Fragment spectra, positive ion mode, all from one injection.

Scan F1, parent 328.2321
{"ions": [[89.0602, 1000, "C4H9O2+"], [90.0634, 104], [133.0859, 341, "C6H13O3+"], [134.0891, 28]]}
Call: C14H34NO7+; most likely C14H30O7 as [M+NH4]+. No structure assigned. Likely class: Organooxygen compounds. A better scan would help confirm this. Elutes at 4.9 min.
Ranked candidates for C14H30O7 [M+NH4]+: CCOCCOCCOCCOCCOCCOCCO 39% | CCC(O)COCCOCCOCCOCCOCCO 3% | none of these 58%

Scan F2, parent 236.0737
{"ions": [[132.0808, 13], [157.0887, 58], [160.0753, 25, "C10H10NO+"], [170.0969, 12], [171.1042, 333], [172.0760, 37, "C11H10NO+"], [172.1081, 19], [174.0134, 20], [174.0912, 46], [203.0397, 13], [203.0941, 105], [218.0638, 23, "C12H12NOS+"], [221.0505, 403], [222.0534, 26], [236.0739, 1000]]}
Call: Tentatively 5-(dimethylamino)naphthalene-1-sulfinic acid, CN(C)c1cccc2c(S(=O)O)cccc12 (C12H13NO2S, [M+H]+). Likely class: Naphthalenes. Elutes at 5.8 min.
Ranked candidates for C12H13NO2S [M+H]+: 5-(dimethylamino)naphthalene-1-sulfinic acid, CN(C)c1cccc2c(S(=O)O)cccc12 54% | none of these 46%

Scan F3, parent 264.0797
{"ions": [[130.1592, 269], [157.0887, 81], [172.0756, 54, "C11H10NO+"], [185.0949, 20], [249.0566, 1000], [250.0596, 89], [264.0805, 479, "C12H14N3O2S+ precursor"]]}
Call: C12H14N3O2S+; most likely C12H13N3O2S as [M+H]+. No structure assigned. Likely class: Naphthalenes. Elutes at 6.3 min.
Ranked candidates for C12H13N3O2S [M+H]+: CN(C)c1cccc2c(S(=O)(=O)N=N)cccc12 (in silico) 13% | none of these 87%

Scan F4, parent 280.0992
{"ions": [[72.0450, 59, "C3H6NO+"], [120.0811, 52, "C8H10N+"], [143.0490, 34], [148.0757, 1000, "C9H10NO+"], [149.0796, 55], [171.0554, 81], [217.0068, 151], [218.0145, 48], [218.0635, 136, "C12H12NOS+"], [219.0225, 257], [219.0710, 151], [230.0482, 132], [233.0384, 35], [235.0171, 485], [236.0202, 36], [262.0642, 196], [263.0974, 606], [264.1001, 55]]}
Call: C14H18NO3S+; most likely C14H17NO3S as [M+H]+. No structure assigned. A better scan would help confirm this. Elutes at 6.6 min.

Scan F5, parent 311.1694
{"ions": [[73.0290, 821, "C3H5O2+"], [89.0602, 1000, "C4H9O2+ (piece *CCOCCO)"], [133.0860, 317, "C6H13O3+ (piece *CCOCCOCCO)"], [293.0823, 33], [294.0851, 26]]}
Call: [M+H]+ of C13H26O8, probably O=COCCOCCOCCOCCOCCOCCO. Likely class: Carboxylic acids and derivatives. Elutes at 5.7 min.
Ranked candidates for C13H26O8 [M+H]+: O=COCCOCCOCCOCCOCCOCCO 71% | O=C(O)CCOCCOCCOCCOCCOCCO 3% | none of these 26%

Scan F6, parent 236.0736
{"ions": [[132.0808, 12], [156.0809, 12], [157.0884, 54], [160.0755, 24, "C10H10NO+"], [171.1042, 311], [172.0755, 41, "C11H10NO+"], [172.1075, 19], [174.0132, 14], [174.0913, 50], [175.0990, 16], [187.0988, 14], [203.0400, 9], [203.0940, 95], [218.0632, 23, "C12H12NOS+"], [221.0504, 391], [222.0536, 26], [236.0739, 1000]]}
Call: Tentatively 5-(dimethylamino)naphthalene-1-sulfinic acid, CN(C)c1cccc2c(S(=O)O)cccc12 (C12H13NO2S, [M+H]+). Likely class: Naphthalenes. Elutes at 6.1 min.
Ranked candidates for C12H13NO2S [M+H]+: 5-(dimethylamino)naphthalene-1-sulfinic acid, CN(C)c1cccc2c(S(=O)O)cccc12 54% | none of these 46%

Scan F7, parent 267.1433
{"ions": [[73.0290, 914, "C3H5O2+"], [89.0602, 1000, "C4H9O2+"], [133.0860, 284, "C6H13O3+"], [171.1042, 223], [174.0914, 44], [189.0596, 36], [203.0938, 76, "C9H15O5+"], [236.0740, 122], [237.0766, 29], [250.0531, 26], [250.0772, 24], [251.0607, 31], [253.0220, 133]]}
Call: Tentative composition C11H23O7+. The call may need more than this one scan. Elutes at 5.6 min.

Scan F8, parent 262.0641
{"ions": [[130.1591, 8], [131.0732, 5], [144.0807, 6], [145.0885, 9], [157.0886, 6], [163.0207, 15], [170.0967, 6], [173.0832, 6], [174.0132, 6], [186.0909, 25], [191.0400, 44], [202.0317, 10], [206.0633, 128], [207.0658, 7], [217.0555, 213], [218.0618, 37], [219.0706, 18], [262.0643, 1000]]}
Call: Tentative formulas, best first: C12H12N3O2S+ (score 0.82, explains 80%). The first would be C12H11N3O2S as [M+H]+. Assuming C12H12N3O2S+: fragment formulas: 206.0633 C11H12NOS+, 202.0317 C11H8NOS+, 186.0909 C12H12NO+, 163.0207 C9H7OS+. Elutes at 6.3 min.

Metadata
Source given for the study: environmental samples
Method: carbonyl derivatization
Project: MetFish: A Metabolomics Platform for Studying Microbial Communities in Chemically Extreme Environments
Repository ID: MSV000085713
